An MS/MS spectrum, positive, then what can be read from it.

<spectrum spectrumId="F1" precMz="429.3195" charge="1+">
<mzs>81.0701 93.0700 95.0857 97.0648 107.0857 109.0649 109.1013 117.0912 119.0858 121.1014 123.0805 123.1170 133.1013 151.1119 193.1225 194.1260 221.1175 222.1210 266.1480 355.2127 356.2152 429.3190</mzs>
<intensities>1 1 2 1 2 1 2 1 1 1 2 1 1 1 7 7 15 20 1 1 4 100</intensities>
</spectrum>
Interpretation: Tentative composition C22H46NaO6+. Another ion of the same compound would help confirm this. It comes off at 10.7 min.

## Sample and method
Source given for the study: environmental samples
Instrument: Q Exactive
Preparation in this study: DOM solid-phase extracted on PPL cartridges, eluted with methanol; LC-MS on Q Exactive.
Study design: Non-targeted metabolomics of dissolved organic matter extracted from seawater of a Patagonian fjord. Samples were taken at several stations and depths.
Setting: water depth 2 m
Material: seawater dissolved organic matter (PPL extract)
Extract: PPL solid-phase extraction, methanol
Dataset: DOM - Patagonia Fjord
Keywords: DOM, non-targted metabolomics, Sea water, Patagonia
